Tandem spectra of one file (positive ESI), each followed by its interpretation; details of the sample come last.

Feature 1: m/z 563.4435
55.0550, 2 | 57.0708, 4 "C4H9+" | 69.0707, 4 "C5H9+" | 81.0706, 6 "C6H9+" | 83.0862, 3 | 93.0704, 3 | 95.0859, 7 "C7H11+" | 97.1016, 2 | 109.1015, 5 "C8H13+" | 119.0857, 3 | 121.1014, 3 | 123.1169, 3 | 135.1169, 3 | 147.1167, 7 "C11H15+" | 149.1325, 4 | 161.1327, 5 "C12H17+" | 175.1483, 2 | 195.0990, 100 "C9H16NaO3+" | 563.4420, 16 "C36H60NaO3+ precursor"
Identity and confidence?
Best ion formula, uncertain: C36H60NaO3+. Likely class: Steroids and steroid derivatives. Estimated probability 0.61. RT 21.0 min.
Ranked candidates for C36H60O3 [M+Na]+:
0.34 CC(C)CCCC(C)C1CCC2C3CC=C4CC(OC(=O)CCCCCCCC=O)CCC4(C)C3CCC12C
0.07 CC(=O)CCCCCCC(=O)OC1CCC2(C)C(=CCC3C2CCC2(C)C(C(C)CCCC(C)C)CCC32)C1
0.59 none of these

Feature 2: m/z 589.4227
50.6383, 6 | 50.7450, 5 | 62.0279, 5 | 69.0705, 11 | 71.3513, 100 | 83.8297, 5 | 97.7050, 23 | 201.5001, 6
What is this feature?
Best ion formula, uncertain: C32H62O7P+. A better scan would help confirm this. Much of the strong signal is not assigned to this ion. RT 20.2 min.

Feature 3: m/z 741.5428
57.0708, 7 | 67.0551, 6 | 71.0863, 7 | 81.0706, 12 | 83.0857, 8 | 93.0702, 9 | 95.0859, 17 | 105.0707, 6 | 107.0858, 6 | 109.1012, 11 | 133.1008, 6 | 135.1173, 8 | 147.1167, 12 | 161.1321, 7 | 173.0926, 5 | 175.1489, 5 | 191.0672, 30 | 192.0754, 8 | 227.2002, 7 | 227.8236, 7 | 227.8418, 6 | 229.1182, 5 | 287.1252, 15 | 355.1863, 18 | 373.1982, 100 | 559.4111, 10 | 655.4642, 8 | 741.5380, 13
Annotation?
By mass alone: 173.0926 C7H13N2O3+, 135.1173 C10H15+, 109.1012 C8H13+, 107.0858 C8H11+, 105.0707 C8H9+, 95.0859 C7H11+, 93.0702 C7H9+, 83.0857 C6H11+, 81.0706 C6H9+. RT 20.8 min.

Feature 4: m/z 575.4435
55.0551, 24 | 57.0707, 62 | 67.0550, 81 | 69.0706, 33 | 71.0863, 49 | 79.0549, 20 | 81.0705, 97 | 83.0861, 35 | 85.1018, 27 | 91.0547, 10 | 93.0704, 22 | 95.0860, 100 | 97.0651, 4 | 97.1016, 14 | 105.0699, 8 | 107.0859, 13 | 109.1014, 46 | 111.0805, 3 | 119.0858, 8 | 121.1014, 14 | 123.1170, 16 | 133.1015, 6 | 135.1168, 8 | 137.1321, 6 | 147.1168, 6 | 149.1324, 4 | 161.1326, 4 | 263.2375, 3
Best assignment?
By mass alone: 133.1015 C10H13+, 123.1170 C9H15+, 121.1014 C9H13+, 119.0858 C9H11+, 109.1014 C8H13+, 107.0859 C8H11+, 105.0699 C8H9+, 97.1016 C7H13+, 95.0860 C7H11+, 93.0704 C7H9+, 91.0547 C7H7+, 85.1018 C6H13+, 83.0861 C6H11+, 81.0705 C6H9+, 79.0549 C6H7+, 71.0863 C5H11+, 69.0706 C5H9+. RT 21.0 min.

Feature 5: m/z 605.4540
55.0389, 56 | 57.0707, 92 "C4H9+" | 69.0706, 100 "C5H9+" | 97.1016, 69 "C7H13+" | 100.9069, 50 | 109.1011, 72 "C8H13+" | 237.1095, 64 | 327.3088, 76 | 389.6749, 58
Annotation?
Tentatively the lipid PA O-30:1 (C33H65O7P, [M+H]+). Estimated probability 0.62. RT 20.9 min.

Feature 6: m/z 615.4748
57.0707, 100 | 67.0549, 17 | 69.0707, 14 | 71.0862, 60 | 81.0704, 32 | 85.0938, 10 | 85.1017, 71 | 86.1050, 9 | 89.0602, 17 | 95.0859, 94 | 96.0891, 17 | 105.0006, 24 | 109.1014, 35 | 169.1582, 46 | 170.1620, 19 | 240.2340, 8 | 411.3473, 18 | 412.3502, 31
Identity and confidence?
By mass alone: 109.1014 C8H13+, 95.0859 C7H11+, 89.0602 C4H9O2+, 85.1017 C6H13+, 81.0704 C6H9+, 71.0862 C5H11+, 67.0549 C5H7+. RT 21.3 min.

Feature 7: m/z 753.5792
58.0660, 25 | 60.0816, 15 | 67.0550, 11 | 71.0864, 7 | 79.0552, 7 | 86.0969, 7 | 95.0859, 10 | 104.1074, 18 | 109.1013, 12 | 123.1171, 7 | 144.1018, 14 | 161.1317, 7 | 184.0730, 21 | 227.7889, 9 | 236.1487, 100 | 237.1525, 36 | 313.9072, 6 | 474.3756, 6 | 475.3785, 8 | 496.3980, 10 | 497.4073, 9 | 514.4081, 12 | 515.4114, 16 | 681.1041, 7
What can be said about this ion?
By mass alone: 123.1171 C9H15+, 109.1013 C8H13+, 104.1074 C5H14NO+, 95.0859 C7H11+, 86.0969 C5H12N+. RT 20.8 min.

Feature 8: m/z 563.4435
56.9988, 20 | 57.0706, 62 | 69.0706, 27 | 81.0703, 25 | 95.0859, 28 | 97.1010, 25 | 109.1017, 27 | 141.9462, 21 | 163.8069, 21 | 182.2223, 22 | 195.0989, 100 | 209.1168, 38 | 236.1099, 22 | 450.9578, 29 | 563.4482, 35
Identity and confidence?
By mass alone: 109.1017 C8H13+, 95.0859 C7H11+, 81.0703 C6H9+, 69.0706 C5H9+. RT 20.4 min.

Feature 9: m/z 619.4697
55.0551, 32 "C4H7+" | 57.0708, 38 "C4H9+" | 67.0549, 60 "C5H7+" | 69.0706, 54 "C5H9+" | 71.0863, 26 "C5H11+" | 79.0548, 21 "C6H7+" | 79.0778, 11 | 81.0705, 100 "C6H9+" | 83.0861, 35 "C6H11+" | 93.0703, 35 "C7H9+" | 95.0859, 88 "C7H11+" | 97.1014, 31 "C7H13+" | 105.0702, 20 "C8H9+" | 107.0858, 23 "C8H11+" | 109.1014, 42 "C8H13+" | 111.1170, 12 "C8H15+" | 119.0851, 18 "C9H11+" | 121.1014, 39 "C9H13+" | 123.1169, 17 "C9H15+" | 133.1008, 20 "C10H13+" | 135.1167, 29 "C10H15+" | 147.1171, 14 "C11H15+" | 161.1321, 12 | 223.9076, 11 | 251.1276, 11 | 392.8593, 10 | 540.2421, 11 | 600.5963, 12
What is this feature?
Best ion formula, uncertain: C41H63O4+. RT 21.1 min.

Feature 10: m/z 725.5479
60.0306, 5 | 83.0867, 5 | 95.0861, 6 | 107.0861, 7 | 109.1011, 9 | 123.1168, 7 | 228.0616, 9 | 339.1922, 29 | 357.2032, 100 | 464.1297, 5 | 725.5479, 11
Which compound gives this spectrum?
By mass alone: 107.0861 C8H11+, 95.0861 C7H11+. RT 21.6 min.

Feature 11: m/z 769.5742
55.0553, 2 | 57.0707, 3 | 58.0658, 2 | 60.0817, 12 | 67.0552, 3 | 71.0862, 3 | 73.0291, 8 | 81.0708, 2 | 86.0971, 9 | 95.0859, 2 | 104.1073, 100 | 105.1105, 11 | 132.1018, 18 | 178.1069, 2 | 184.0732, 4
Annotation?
By mass alone: 104.1073 C5H14NO+, 86.0971 C5H12N+, 73.0291 C3H5O2+. RT 20.4 min.

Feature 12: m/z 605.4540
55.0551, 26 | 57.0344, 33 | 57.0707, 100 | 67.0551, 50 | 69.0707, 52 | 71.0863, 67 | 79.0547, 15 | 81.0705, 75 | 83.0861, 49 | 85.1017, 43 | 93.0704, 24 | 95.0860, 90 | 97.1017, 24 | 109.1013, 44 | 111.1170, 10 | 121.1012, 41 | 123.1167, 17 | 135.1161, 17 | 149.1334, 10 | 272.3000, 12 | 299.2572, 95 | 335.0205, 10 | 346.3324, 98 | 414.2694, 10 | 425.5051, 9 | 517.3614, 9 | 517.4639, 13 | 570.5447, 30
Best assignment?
By mass alone: 149.1334 C11H17+, 121.1012 C9H13+, 111.1170 C8H15+, 109.1013 C8H13+, 97.1017 C7H13+, 95.0860 C7H11+, 93.0704 C7H9+, 85.1017 C6H13+, 83.0861 C6H11+, 81.0705 C6H9+, 79.0547 C6H7+, 71.0863 C5H11+. RT 21.3 min.

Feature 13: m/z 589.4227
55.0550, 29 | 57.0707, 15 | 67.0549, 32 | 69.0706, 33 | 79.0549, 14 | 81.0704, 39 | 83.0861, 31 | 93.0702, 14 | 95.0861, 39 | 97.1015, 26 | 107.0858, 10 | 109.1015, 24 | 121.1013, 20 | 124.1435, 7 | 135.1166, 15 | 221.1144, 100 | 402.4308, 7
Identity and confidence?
By mass alone: 121.1013 C9H13+, 109.1015 C8H13+, 107.0858 C8H11+, 97.1015 C7H13+, 95.0861 C7H11+, 93.0702 C7H9+, 83.0861 C6H11+, 81.0704 C6H9+, 79.0549 C6H7+, 69.0706 C5H9+, 67.0549 C5H7+. RT 21.4 min.

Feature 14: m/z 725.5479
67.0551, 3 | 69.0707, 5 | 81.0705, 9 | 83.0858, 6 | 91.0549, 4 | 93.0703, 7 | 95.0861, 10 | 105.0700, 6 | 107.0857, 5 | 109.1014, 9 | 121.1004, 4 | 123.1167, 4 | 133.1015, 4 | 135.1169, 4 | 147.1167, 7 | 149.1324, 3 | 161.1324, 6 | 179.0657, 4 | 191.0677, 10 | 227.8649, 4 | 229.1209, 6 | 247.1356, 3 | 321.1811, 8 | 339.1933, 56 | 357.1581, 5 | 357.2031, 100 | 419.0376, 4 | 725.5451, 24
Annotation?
By mass alone: 109.1014 C8H13+, 107.0857 C8H11+, 105.0700 C8H9+, 95.0861 C7H11+, 93.0703 C7H9+, 83.0858 C6H11+, 81.0705 C6H9+. RT 20.9 min.

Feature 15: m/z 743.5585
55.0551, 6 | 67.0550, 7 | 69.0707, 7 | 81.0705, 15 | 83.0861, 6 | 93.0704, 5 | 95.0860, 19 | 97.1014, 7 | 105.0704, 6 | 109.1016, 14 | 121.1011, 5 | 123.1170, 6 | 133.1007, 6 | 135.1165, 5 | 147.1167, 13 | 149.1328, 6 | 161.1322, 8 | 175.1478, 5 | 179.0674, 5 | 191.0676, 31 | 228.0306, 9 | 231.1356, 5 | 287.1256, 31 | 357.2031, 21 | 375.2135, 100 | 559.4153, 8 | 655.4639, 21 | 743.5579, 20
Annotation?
Best ion formula, uncertain: C47H76NaO5+. RT 21.2 min.

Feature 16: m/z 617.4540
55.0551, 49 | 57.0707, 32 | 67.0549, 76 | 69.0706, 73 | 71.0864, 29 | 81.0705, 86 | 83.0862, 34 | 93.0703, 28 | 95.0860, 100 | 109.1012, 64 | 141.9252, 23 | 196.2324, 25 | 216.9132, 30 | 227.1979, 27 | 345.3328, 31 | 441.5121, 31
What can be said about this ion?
Candidate ion formulas, none certain: C34H66O7P+, score 0.58. If right, neutral C34H65O7P, [M+H]+. Under C34H66O7P+: assigned ions: 109.1012 C8H13+, 95.0860 C7H11+, 93.0703 C7H9+, 83.0862 C6H11+, 81.0705 C6H9+, 71.0864 C5H11+, 69.0706 C5H9+, 67.0549 C5H7+, 57.0707 C4H9+, 55.0551 C4H7+. RT 20.9 min.

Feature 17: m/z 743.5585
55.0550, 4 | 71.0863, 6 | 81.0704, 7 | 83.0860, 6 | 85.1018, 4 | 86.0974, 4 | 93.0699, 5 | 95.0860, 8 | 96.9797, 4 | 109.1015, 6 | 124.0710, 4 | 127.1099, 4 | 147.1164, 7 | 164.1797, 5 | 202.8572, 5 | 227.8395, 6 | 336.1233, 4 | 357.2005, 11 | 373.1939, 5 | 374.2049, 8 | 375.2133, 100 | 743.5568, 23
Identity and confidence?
By mass alone: 109.1015 C8H13+, 95.0860 C7H11+, 83.0860 C6H11+, 81.0704 C6H9+, 71.0863 C5H11+. RT 20.7 min.

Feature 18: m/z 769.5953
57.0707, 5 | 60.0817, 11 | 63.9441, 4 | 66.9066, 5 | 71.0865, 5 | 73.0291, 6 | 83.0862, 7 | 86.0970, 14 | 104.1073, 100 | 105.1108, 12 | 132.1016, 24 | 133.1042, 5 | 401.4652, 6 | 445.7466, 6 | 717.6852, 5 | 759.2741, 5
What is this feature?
By mass alone: 104.1073 C5H14NO+, 86.0970 C5H12N+, 83.0862 C6H11+, 73.0291 C3H5O2+. RT 20.8 min.

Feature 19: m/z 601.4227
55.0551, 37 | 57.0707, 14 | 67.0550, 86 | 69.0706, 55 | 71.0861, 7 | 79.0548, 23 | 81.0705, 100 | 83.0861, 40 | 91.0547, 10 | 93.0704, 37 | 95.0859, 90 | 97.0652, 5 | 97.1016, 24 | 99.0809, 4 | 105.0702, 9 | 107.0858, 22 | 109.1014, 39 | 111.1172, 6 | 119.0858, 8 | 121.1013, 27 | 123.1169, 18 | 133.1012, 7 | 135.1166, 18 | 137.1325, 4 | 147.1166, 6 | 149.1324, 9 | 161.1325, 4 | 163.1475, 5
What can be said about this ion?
Candidate ion formulas, none certain: C33H62O7P+, score 0.45. By mass alone: 123.1169 C9H15+, 121.1013 C9H13+, 119.0858 C9H11+, 111.1172 C8H15+, 109.1014 C8H13+, 107.0858 C8H11+, 105.0702 C8H9+, 97.1016 C7H13+, 97.0652 C6H9O+, 95.0859 C7H11+, 93.0704 C7H9+, 91.0547 C7H7+, 83.0861 C6H11+, 81.0705 C6H9+, 79.0548 C6H7+, 71.0861 C5H11+, 69.0706 C5H9+, 67.0550 C5H7+. RT 21.1 min.

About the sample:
Organism: Homo sapiens
MS platform: Q Exactive Plus
Study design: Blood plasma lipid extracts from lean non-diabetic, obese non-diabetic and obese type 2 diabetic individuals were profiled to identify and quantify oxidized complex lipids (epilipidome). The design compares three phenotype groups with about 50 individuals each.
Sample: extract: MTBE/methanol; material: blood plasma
Study: Epilipidomics platform for holistic profiling of oxidized complex lipids in blood plasma of obese individuals
